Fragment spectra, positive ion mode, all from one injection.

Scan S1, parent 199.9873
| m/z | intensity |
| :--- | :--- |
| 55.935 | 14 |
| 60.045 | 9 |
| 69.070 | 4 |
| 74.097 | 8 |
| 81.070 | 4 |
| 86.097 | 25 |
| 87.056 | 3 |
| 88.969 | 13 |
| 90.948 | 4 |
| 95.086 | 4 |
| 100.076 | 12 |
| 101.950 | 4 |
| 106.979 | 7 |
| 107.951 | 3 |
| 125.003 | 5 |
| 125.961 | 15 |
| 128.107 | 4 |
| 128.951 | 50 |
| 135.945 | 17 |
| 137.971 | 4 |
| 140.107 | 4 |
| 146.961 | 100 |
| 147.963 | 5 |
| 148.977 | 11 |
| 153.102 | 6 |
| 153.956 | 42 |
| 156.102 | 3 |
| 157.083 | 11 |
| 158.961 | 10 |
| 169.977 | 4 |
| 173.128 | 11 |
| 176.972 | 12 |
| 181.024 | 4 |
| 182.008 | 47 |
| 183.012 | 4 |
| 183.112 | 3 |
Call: Likely inorganic or metal-containing ion. Retention time: 8.1 min.

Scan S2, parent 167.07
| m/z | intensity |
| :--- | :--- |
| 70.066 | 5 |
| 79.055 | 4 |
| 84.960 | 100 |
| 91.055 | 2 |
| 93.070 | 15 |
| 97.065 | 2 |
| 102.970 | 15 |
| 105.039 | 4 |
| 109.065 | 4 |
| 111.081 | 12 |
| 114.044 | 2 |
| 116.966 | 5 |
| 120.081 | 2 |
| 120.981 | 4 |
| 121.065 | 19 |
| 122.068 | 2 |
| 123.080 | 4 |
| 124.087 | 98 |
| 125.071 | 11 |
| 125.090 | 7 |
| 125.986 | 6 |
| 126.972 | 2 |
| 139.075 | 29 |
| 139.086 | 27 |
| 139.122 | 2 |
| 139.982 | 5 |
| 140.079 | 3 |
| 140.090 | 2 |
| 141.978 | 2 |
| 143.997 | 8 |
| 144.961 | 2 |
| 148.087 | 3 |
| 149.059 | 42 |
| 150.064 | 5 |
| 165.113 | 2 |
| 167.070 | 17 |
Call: Small ions: 125.071 C6H9N2O+, 121.065 C8H9O+, 111.081 C7H11O+, 93.070 C7H9+. No formula scored well. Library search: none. Retention time: 8.2 min.

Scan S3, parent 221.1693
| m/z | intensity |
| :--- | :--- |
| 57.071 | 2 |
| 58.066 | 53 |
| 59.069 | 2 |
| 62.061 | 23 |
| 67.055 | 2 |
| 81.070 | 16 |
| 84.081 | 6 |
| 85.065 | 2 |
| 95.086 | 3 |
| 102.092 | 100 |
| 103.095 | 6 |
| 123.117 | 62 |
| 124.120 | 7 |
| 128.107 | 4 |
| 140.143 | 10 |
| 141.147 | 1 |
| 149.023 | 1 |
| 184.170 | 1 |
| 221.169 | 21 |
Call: Small ions: 102.092 C5H12NO+, 62.061 C2H8NO+, 58.066 C3H8N+. No formula scored well. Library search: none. Retention time: 8.1 min.

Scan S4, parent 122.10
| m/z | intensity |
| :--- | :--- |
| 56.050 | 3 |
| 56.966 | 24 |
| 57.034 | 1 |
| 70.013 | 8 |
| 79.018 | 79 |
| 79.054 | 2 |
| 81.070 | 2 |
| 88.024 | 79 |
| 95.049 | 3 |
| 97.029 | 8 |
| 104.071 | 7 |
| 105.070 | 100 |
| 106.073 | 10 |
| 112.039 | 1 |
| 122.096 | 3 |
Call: No formula scored well. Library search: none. Retention time: 8.2 min.

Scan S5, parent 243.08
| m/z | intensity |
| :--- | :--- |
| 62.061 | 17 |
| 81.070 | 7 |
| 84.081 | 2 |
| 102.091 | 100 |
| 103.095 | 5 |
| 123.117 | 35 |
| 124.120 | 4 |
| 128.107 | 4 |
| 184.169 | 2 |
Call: Small ions: 123.117 C9H15+, 102.091 C5H12NO+, 81.070 C6H9+, 62.061 C2H8NO+. No formula scored well. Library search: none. Retention time: 8.1 min.

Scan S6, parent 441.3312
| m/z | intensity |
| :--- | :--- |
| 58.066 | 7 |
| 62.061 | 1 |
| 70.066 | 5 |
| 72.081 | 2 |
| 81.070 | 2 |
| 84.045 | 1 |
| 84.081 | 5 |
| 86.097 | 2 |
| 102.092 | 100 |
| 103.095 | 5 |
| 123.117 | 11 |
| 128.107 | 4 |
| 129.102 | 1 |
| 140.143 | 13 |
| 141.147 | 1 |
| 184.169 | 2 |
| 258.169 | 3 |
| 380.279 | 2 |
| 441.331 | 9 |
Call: Small ions: 123.117 C9H15+, 102.092 C5H12NO+, 58.066 C3H8N+. No formula scored well. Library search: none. Retention time: 8.2 min.

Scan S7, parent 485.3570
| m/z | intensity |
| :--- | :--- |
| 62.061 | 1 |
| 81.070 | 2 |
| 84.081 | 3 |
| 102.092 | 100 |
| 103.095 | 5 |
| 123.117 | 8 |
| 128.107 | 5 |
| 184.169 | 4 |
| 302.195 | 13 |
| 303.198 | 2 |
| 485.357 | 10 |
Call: Small ions: 123.117 C9H15+, 102.092 C5H12NO+. No formula scored well. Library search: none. Retention time: 8.1 min.

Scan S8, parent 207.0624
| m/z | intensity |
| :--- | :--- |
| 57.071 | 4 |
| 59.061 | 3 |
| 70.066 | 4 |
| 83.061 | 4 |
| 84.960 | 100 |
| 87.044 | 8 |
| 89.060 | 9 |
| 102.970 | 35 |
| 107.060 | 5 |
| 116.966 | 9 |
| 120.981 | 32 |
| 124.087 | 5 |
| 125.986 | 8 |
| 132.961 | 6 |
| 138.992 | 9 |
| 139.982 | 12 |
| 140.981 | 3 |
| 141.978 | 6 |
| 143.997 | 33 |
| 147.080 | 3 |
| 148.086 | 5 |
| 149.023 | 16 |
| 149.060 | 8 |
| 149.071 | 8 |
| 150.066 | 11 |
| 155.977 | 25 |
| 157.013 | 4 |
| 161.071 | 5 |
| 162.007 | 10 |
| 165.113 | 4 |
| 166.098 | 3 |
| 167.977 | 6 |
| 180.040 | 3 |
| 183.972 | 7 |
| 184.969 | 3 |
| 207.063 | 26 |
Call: Small ions: 89.060 C4H9O2+, 87.044 C4H7O2+. No formula scored well. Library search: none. Retention time: 8.2 min.

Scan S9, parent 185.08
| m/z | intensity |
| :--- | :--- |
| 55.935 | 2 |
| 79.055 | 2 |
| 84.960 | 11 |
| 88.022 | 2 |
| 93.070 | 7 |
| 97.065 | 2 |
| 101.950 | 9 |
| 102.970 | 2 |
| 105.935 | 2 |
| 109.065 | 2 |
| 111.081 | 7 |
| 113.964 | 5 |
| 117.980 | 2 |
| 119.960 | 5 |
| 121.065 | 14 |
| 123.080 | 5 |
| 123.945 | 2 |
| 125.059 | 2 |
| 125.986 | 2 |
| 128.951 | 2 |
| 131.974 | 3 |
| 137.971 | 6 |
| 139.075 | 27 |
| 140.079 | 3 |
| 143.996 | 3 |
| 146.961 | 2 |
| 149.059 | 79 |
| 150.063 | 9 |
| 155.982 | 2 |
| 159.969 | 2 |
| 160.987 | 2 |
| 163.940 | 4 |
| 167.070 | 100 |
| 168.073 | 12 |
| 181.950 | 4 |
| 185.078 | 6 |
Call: Small ions: 121.065 C8H9O+, 111.081 C7H11O+, 93.070 C7H9+. No formula scored well. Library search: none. Retention time: 8.2 min.

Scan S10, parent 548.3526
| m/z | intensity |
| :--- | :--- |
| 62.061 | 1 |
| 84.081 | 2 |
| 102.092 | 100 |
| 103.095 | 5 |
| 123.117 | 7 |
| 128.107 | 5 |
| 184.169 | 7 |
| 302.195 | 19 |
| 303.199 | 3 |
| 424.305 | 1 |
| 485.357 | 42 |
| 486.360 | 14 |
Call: Small ions: 123.117 C9H15+, 102.092 C5H12NO+. No formula scored well. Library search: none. Retention time: 8.1 min.

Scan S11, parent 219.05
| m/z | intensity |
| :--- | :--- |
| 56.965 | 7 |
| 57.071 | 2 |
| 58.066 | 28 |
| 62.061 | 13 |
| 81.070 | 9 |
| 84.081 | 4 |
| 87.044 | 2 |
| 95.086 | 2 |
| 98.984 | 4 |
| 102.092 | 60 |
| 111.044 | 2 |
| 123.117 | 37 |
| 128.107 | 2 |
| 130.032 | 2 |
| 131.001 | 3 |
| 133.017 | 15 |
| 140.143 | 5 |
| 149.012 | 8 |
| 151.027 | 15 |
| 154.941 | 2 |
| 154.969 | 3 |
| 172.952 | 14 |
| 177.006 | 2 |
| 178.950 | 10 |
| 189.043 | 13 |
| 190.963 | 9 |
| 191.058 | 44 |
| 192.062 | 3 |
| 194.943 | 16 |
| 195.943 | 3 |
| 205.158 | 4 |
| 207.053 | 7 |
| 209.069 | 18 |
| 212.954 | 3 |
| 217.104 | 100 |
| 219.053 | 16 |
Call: No formula scored well. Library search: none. Retention time: 8.2 min.

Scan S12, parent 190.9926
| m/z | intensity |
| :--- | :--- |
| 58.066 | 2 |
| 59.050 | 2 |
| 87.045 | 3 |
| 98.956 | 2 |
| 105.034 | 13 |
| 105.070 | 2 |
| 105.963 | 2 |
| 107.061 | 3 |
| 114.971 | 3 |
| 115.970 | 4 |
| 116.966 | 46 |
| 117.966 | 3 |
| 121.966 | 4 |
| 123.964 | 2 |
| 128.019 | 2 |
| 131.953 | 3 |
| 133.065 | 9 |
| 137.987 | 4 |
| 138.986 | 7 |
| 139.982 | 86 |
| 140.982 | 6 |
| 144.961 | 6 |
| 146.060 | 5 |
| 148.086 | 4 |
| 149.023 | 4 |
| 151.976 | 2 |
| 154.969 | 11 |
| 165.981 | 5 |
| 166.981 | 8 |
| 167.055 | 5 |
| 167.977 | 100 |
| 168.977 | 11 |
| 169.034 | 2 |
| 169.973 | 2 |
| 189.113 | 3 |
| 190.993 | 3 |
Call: Likely inorganic or metal-containing ion. Retention time: 8.2 min.

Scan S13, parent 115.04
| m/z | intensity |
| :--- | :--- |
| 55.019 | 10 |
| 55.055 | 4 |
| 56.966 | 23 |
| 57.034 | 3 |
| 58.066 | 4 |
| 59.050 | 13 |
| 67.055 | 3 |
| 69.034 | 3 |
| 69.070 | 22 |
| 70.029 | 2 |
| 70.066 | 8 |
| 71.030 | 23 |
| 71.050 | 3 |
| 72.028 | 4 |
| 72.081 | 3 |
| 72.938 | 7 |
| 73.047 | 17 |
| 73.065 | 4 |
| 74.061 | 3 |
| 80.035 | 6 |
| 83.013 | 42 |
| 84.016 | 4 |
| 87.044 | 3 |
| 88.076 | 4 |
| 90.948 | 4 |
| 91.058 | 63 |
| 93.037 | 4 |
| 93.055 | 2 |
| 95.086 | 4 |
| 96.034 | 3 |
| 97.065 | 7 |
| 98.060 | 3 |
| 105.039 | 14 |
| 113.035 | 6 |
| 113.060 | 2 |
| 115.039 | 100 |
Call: Small ions: 83.013 C4H3O2+, 67.055 C5H7+, 59.050 C3H7O+. No formula scored well. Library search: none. Retention time: 8.1 min.

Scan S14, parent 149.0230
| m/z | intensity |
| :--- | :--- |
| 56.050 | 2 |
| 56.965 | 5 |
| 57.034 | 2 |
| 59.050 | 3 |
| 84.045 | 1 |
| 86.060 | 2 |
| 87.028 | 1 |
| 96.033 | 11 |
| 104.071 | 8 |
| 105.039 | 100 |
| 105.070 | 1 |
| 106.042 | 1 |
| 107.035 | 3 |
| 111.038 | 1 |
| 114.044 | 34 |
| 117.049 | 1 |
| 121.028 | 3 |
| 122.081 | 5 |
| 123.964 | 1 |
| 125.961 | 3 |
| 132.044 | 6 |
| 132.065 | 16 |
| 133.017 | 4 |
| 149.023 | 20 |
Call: No formula scored well. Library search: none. Retention time: 8.1 min.

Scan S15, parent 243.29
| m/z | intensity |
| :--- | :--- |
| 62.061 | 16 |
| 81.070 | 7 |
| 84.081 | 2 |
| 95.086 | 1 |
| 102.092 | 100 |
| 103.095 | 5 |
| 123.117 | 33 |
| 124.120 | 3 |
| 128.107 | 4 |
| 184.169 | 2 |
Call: No formula scored well. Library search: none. Retention time: 8.1 min.

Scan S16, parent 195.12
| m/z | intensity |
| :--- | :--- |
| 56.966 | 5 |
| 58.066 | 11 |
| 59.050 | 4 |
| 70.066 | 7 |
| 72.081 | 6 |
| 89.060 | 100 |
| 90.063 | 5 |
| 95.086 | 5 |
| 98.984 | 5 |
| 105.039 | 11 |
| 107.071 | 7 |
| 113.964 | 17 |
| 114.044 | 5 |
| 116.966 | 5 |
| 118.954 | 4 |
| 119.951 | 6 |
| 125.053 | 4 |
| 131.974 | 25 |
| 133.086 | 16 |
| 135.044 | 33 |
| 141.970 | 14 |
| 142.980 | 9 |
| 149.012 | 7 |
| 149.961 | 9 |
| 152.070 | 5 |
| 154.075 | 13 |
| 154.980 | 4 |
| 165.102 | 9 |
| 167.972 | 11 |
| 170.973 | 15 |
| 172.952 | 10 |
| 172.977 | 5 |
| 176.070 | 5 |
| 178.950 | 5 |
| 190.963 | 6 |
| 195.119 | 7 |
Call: No formula scored well. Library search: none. Retention time: 8.1 min.

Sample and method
Species: Nostoc punctiforme
Instrument: Q Exactive
Preparation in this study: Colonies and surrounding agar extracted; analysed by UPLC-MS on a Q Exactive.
This injection: genotype: pks2 knockout; extract: colony and surrounding agar; strain: ATCC 29133 (PCC 73102); medium: BG110 agar (no nitrogen)
Title: Nostoc punctiforme ATCC 29133
